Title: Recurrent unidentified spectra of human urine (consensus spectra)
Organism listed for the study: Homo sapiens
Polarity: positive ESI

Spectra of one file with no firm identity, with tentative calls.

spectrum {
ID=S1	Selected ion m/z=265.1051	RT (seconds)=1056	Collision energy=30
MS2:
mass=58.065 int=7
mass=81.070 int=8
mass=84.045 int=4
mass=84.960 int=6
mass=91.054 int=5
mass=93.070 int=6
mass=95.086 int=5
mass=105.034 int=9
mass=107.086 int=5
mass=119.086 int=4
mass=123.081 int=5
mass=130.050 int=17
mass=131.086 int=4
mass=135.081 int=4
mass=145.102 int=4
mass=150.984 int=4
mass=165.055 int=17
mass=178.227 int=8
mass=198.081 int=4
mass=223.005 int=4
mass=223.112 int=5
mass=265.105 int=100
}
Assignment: Best ion formula, uncertain: C12H18NaO5+. Confidence 0.56.
Annotated peaks: 81.070 C6H9+ (loss of C6H9NaO5); 91.054 C7H7+ (loss of C5H11NaO5); 93.070 C7H9+ (loss of C5H9NaO5); 95.086 C7H11+ (loss of C5H7NaO5); 105.034 C7H5O+ (loss of C5H13NaO4); 107.086 C8H11+ (loss of C4H7NaO5); 119.086 C9H11+ (loss of C3H7NaO5); 123.081 C8H11O+ (loss of C4H7NaO4); 131.086 C10H11+ (loss of C2H7NaO5); 135.081 C9H11O+ (loss of C3H7NaO4); 145.102 C11H13+ (loss of CH5NaO5); 165.055 C9H9O3+ (loss of C3H9NaO2); 265.105 C12H18NaO5+ (precursor)

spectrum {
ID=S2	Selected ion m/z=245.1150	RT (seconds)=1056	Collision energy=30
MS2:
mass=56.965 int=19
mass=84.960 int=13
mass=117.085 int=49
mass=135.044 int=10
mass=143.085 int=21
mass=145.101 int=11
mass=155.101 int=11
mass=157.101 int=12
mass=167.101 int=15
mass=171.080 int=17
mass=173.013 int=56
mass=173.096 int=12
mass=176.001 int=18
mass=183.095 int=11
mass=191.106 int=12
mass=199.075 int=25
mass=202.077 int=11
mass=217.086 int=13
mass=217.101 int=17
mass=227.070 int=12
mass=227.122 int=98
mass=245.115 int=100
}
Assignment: By mass alone: 171.080 C12H11O+, 145.101 C11H13+, 143.085 C11H11+.

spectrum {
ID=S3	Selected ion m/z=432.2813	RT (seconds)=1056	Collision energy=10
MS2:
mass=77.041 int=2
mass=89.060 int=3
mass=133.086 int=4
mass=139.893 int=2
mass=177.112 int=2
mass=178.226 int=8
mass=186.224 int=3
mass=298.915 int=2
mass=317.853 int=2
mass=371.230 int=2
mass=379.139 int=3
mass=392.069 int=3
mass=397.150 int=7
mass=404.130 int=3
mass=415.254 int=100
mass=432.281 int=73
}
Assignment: [M+NH4]+ of C18H38O10, probably Nonaethylene glycol, OCCOCCOCCOCCOCCOCCOCCOCCOCCO. Likely class: Organooxygen compounds. This scan alone may not settle the call. Confidence 0.71.
Annotated peaks: 415.254 C18H39O10+ (loss of NH3); 432.281 C18H42NO10+ (precursor)
Structure candidates for C18H38O10 [M+NH4]+, most likely first: Nonaethylene glycol, OCCOCCOCCOCCOCCOCCOCCOCCOCCO 0.71; not listed 0.29

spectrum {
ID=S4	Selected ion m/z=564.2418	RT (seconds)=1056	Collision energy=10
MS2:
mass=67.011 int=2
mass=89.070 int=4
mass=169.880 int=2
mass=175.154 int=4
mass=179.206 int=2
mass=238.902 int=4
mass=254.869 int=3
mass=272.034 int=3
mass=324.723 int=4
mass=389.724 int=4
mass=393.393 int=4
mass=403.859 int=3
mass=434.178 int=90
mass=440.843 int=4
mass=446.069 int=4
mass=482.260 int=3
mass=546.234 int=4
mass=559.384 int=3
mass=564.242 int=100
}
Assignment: No annotation.

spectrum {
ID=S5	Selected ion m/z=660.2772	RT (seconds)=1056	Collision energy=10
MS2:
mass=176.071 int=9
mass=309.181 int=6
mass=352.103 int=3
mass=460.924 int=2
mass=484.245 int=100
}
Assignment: Tentative formulas, best first: C32H42N3O12+, score 0.17. Neutral losses: C6H8O6 to 484.245.

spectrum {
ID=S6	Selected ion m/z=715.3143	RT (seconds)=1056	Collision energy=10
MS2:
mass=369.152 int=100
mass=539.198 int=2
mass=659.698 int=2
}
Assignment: Best ion formula, uncertain: C32H52NaO16+. This scan alone may not settle the call. Confidence 0.78.
Annotated peaks: 369.152 C16H26NaO8+

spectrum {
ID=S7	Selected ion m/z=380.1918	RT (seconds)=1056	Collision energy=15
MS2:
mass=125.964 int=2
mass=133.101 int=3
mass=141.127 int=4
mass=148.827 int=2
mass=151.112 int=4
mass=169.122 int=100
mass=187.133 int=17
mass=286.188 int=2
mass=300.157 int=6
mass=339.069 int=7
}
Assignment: Ion C16H30NO9+, likely [M+NH4]+ of C16H26O9; structure open. This scan alone may not settle the call. Confidence 0.92.
Annotated peaks: 151.112 C10H15O+; 169.122 C10H17O2+; 187.133 C10H19O3+ (loss of C6H11NO6)

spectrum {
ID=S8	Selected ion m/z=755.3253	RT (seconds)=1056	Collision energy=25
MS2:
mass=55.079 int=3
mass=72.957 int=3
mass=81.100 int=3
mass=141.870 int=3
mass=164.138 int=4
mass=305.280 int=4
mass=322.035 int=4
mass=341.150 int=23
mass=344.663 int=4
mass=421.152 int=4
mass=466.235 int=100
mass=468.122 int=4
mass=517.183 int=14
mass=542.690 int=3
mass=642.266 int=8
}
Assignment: Unassigned.

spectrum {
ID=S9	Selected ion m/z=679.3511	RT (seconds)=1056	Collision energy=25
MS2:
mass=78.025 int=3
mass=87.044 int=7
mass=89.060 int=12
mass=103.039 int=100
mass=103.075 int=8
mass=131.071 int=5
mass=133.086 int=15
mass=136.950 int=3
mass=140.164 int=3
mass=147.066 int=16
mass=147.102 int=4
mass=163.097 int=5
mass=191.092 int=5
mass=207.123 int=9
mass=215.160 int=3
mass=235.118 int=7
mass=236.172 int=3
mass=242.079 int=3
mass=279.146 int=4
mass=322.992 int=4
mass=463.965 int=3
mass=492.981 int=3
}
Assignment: By mass alone: 163.097 C7H15O4+, 147.066 C6H11O4+, 133.086 C6H13O3+, 131.071 C6H11O3+, 103.075 C5H11O2+, 103.039 C4H7O3+, 89.060 C4H9O2+, 87.044 C4H7O2+.

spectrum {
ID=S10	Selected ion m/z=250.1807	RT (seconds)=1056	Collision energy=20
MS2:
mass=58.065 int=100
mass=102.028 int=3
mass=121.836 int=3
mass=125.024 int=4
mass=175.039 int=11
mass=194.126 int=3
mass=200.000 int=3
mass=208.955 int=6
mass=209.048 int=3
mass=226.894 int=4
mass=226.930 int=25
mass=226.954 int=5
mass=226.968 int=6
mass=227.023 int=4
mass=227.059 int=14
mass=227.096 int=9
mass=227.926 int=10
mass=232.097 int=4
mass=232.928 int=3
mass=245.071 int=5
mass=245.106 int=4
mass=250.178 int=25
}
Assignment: [M+H]+ of C15H23NO2; best candidate, uncertain: N,O-Desmethyltramadol, CN(C)CC1CCCCC1(O)c1cccc(O)c1. This scan alone may not settle the call. Confidence 0.52.
Annotated peaks: 58.065 C3H8N+ (loss of C12H16O2); 250.178 C15H24NO2+ (precursor)
Structure candidates for C15H23NO2 [M+H]+, most likely first: N,O-Desmethyltramadol, CN(C)CC1CCCCC1(O)c1cccc(O)c1 0.52; not listed 0.48

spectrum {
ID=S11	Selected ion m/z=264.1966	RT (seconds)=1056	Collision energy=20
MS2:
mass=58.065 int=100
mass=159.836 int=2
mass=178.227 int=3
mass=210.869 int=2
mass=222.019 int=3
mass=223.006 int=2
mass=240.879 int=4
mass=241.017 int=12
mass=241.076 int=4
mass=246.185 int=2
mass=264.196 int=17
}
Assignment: Tentatively Tramadol, COc1cccc(C2(O)CCCCC2CN(C)C)c1 or a related isomer (C16H25NO2, [M+H]+). Confidence 0.61.
Annotated peaks: 58.065 C3H8N+; 264.196 C16H26NO2+ (precursor)
Structure candidates for C16H25NO2 [M+H]+, most likely first: Tramadol, COc1cccc(C2(O)CCCCC2CN(C)C)c1 0.43; CC1CCCC(CN(C)C)C1(O)c1cccc(O)c1 0.15; Desvenlafaxine, CN(C)CC(c1ccc(O)cc1)C1(O)CCCCC1 0.12; CC1CCC(CN(C)C)C(O)(c2cccc(O)c2)C1 0.04; not listed 0.26

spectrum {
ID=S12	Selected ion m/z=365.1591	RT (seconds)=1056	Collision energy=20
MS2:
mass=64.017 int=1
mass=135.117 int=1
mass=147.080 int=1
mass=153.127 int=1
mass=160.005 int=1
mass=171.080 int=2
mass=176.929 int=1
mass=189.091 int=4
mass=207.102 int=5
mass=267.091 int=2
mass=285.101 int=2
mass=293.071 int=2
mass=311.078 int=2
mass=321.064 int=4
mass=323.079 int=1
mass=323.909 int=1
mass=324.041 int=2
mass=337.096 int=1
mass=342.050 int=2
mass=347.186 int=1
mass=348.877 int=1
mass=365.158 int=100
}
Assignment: By mass alone: 153.127 C10H17O+, 147.080 C10H11O+, 135.117 C10H15+.

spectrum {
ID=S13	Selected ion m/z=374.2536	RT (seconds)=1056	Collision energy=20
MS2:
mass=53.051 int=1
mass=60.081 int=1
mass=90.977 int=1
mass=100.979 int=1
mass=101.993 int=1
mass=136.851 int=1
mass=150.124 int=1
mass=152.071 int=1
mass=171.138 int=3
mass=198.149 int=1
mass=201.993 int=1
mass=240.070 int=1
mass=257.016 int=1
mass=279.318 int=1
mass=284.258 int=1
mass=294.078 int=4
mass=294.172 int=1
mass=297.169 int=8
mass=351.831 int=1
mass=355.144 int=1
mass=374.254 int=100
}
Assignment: By mass alone: 171.138 C10H19O2+, 152.071 C8H10NO2+, 150.124 C5H16N3O2+, 60.081 C3H10N+.

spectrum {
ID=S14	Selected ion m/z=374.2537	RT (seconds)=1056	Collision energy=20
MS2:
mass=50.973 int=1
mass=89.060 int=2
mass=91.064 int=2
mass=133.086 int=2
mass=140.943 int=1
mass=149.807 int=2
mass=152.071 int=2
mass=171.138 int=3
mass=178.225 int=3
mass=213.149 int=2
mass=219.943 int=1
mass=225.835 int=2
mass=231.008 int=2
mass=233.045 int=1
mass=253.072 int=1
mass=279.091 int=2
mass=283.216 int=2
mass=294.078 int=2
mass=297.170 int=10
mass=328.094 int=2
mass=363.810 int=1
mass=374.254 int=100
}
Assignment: By mass alone: 171.138 C10H19O2+, 152.071 C8H10NO2+, 133.086 C6H13O3+, 89.060 C4H9O2+.

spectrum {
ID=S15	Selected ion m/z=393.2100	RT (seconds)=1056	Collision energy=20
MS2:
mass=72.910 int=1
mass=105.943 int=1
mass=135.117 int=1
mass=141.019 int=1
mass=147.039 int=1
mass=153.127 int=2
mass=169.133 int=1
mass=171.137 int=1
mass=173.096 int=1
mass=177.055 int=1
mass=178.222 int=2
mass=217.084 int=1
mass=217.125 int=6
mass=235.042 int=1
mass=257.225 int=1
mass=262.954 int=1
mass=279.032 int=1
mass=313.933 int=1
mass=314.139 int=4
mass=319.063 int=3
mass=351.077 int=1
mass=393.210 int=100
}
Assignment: By mass alone: 173.096 C12H13O+, 153.127 C10H17O+, 141.019 C6H5O4+, 135.117 C10H15+.

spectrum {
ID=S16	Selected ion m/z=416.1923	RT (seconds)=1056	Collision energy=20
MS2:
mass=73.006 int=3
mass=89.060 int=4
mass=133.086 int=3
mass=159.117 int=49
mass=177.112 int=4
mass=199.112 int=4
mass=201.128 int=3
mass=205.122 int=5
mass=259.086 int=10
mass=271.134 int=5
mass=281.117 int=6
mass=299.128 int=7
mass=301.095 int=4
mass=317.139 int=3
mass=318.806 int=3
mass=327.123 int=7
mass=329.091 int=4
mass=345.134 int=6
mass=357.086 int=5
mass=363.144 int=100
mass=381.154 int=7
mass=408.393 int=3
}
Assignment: Ion C19H30NO9+, likely [M+NH4]+ of C19H26O9; structure open. This scan alone may not settle the call. Confidence 0.93.
Annotated peaks: 159.117 C12H15+; 199.112 C14H15O+; 205.122 C13H17O2+; 271.134 C17H19O3+ (loss of C2H11NO6); 281.117 C18H17O3+ (loss of CH13NO6); 299.128 C18H19O4+ (loss of CH11NO5); 327.123 C19H19O5+ (loss of H11NO4); 345.134 C19H21O6+ (loss of H9NO3); 363.144 C19H23O7+ (loss of 2 H2O + NH3); 381.154 C19H25O8+ (loss of H2O + NH3)

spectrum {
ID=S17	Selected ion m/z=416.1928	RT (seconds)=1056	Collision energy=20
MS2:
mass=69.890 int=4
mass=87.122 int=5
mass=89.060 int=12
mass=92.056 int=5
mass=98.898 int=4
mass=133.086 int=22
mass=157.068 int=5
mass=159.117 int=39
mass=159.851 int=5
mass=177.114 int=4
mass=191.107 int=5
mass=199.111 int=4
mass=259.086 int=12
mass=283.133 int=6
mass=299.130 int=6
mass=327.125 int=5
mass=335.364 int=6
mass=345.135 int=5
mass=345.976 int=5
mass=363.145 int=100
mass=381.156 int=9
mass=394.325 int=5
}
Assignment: Ion C19H30NO9+, likely [M+NH4]+ of C19H26O9; structure open. This scan alone may not settle the call. Confidence 0.93.
Annotated peaks: 89.060 C4H9O2+; 133.086 C6H13O3+; 159.117 C12H15+; 191.107 C12H15O2+; 283.133 C18H19O3+ (loss of CH11NO6); 363.145 C19H23O7+ (loss of 2 H2O + NH3); 381.156 C19H25O8+ (loss of H2O + NH3)

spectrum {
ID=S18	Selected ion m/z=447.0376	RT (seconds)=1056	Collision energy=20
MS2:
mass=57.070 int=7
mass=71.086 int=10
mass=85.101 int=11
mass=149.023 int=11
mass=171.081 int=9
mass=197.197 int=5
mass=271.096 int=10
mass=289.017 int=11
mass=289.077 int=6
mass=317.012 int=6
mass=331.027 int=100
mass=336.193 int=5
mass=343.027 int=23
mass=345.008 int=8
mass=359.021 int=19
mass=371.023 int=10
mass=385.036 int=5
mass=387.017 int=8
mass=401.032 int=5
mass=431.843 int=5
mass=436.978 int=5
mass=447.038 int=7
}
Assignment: By mass alone: 85.101 C6H13+, 71.086 C5H11+, 57.070 C4H9+.

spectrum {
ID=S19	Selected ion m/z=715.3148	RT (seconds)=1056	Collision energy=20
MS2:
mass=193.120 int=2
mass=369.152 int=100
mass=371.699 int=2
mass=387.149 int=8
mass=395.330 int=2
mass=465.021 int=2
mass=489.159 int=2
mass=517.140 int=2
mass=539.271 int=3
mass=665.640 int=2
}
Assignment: Best ion formula, uncertain: C32H52NaO16+. This scan alone may not settle the call. Confidence 0.78.
Annotated peaks: 369.152 C16H26NaO8+; 387.149 C14H27O12+

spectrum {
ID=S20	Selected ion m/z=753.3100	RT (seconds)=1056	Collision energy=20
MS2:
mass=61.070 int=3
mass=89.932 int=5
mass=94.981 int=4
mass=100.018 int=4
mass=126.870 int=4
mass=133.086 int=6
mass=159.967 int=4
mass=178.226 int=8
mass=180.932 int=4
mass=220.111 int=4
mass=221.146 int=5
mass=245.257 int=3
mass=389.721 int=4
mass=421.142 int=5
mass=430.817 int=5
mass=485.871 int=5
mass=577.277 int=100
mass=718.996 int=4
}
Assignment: Neutral losses: C6H8O6 to 577.277. By mass alone: 133.086 C6H13O3+.

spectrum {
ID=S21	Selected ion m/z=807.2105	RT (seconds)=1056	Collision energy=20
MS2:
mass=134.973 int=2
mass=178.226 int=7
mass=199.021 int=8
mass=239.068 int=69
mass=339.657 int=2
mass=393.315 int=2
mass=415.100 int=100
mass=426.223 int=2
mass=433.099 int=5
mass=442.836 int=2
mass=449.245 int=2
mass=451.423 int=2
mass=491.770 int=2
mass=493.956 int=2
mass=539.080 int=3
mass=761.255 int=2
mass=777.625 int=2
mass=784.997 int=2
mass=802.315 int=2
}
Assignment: Best ion formula, uncertain: C38H40NaO18+. Confidence 0.81.
Annotated peaks: 199.021 C6H8NaO6+; 239.068 C13H12NaO3+; 415.100 C19H20NaO9+

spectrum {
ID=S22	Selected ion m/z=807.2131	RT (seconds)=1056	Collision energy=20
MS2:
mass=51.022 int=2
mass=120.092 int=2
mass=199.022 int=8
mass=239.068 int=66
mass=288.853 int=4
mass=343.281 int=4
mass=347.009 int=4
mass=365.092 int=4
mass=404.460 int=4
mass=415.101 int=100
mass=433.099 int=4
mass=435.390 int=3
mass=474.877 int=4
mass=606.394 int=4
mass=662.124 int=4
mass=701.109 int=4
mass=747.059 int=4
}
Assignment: Best ion formula, uncertain: C38H40NaO18+. Confidence 0.81.
Annotated peaks: 199.022 C6H8NaO6+; 239.068 C13H12NaO3+; 347.009 C8H11O15+; 415.101 C19H20NaO9+
